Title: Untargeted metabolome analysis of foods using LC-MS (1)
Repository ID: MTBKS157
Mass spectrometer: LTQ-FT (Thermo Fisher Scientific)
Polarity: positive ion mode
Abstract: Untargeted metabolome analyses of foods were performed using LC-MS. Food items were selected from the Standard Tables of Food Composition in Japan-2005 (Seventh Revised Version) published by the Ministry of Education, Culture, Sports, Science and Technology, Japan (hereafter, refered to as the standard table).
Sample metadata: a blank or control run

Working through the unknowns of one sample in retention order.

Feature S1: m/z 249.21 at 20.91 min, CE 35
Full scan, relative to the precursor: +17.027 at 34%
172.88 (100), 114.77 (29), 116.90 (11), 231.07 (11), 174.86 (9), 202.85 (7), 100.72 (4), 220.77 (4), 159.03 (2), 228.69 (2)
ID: Ion formula probably C13H29O4+. The call may need more than this one scan.

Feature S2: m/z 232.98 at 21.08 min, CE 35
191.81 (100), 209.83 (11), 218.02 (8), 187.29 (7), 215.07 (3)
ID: Likely inorganic or metal-containing ion. This scan alone may not settle the call. The spectrum may be mixed.

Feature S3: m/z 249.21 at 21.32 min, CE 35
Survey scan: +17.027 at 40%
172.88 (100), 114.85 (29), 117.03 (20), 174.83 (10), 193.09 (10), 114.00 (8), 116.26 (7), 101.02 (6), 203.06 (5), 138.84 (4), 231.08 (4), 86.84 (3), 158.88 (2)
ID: Ion formula probably C13H29O4+. The call may need more than this one scan.

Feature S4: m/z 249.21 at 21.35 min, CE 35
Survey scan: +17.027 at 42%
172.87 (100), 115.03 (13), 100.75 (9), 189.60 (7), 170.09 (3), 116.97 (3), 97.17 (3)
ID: Ion formula probably C13H29O4+. The call may need more than this one scan.

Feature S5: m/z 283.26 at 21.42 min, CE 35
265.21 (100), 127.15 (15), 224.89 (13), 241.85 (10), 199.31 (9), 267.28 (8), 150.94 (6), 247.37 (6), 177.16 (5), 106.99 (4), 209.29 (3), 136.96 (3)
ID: Ion formula probably C18H35O2+. The call may need more than this one scan. The spectrum may be mixed.

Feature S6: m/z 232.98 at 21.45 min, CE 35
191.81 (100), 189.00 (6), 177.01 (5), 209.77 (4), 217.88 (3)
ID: Likely inorganic or metal-containing ion. This scan alone may not settle the call.

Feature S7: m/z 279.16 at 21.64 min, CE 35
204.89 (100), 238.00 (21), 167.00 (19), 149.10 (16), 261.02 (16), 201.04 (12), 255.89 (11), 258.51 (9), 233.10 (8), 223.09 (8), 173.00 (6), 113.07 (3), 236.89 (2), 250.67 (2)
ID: Ion formula probably C16H23O4+. The call may need more than this one scan.

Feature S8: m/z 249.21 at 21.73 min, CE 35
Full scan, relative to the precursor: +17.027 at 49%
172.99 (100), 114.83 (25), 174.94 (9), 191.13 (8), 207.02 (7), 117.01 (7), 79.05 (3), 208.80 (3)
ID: Ion formula probably C13H29O4+. The call may need more than this one scan.

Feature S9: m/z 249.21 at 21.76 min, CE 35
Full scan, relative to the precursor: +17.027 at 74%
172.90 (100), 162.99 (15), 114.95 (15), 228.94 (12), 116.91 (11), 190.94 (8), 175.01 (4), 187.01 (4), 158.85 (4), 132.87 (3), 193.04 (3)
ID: Ion formula probably C13H29O4+. The call may need more than this one scan.

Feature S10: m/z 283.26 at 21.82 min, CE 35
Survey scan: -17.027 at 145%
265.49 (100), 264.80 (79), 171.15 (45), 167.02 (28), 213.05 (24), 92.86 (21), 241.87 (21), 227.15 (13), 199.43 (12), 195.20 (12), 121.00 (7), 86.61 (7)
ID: Ion formula probably C18H35O2+. The call may need more than this one scan.

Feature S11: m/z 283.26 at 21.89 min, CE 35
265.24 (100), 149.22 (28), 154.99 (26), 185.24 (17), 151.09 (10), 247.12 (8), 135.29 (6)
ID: Ion formula probably C18H35O2+. The call may need more than this one scan.

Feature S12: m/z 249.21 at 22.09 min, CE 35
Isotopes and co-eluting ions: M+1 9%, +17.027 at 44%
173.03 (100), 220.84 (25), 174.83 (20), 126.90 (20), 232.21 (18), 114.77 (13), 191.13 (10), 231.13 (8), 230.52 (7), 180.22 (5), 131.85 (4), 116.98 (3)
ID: Ion formula probably C13H29O4+. The call may need more than this one scan.

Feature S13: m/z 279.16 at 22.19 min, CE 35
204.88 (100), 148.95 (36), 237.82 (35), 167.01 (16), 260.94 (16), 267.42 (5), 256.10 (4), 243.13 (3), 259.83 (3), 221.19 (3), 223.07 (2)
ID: Ion formula probably C16H23O4+. The call may need more than this one scan.

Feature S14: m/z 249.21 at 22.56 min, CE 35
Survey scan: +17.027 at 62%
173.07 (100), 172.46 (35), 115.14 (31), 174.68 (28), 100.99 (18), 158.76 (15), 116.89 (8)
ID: Ion formula probably C13H29O4+. The call may need more than this one scan.

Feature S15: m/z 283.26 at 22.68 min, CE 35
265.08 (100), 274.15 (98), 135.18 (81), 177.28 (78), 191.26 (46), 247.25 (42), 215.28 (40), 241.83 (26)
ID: Ion formula probably C18H35O2+. The call may need more than this one scan.

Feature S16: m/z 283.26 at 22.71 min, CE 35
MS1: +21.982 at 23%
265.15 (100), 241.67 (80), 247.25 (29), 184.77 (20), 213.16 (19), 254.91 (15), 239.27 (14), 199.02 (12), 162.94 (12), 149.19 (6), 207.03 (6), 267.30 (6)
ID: Ion formula probably C18H35O2+. The call may need more than this one scan.

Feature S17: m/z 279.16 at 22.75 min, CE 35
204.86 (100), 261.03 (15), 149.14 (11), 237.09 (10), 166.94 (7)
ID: Ion formula probably C16H23O4+. The call may need more than this one scan.

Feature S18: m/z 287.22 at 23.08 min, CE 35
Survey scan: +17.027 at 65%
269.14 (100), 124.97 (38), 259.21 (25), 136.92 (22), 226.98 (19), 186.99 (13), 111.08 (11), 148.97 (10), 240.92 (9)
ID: Ion formula probably C16H31O4+. The call may need more than this one scan.

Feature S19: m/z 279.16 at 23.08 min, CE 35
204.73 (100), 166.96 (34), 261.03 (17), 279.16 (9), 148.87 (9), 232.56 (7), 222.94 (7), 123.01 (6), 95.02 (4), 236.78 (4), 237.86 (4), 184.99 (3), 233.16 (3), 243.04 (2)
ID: Ion formula probably C16H23O4+. The call may need more than this one scan.

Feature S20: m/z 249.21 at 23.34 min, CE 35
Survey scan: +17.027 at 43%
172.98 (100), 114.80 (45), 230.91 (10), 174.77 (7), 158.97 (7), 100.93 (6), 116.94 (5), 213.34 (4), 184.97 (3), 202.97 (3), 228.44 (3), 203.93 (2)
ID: Ion formula probably C13H29O4+. The call may need more than this one scan.

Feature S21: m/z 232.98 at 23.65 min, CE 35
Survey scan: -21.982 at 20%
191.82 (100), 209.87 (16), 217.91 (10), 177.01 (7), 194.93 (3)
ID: Likely inorganic or metal-containing ion. This scan alone may not settle the call.

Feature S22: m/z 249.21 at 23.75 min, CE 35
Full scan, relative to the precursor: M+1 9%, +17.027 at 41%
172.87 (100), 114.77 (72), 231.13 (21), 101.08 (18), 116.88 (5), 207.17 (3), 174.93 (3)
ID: Ion formula probably C13H29O4+. The call may need more than this one scan.
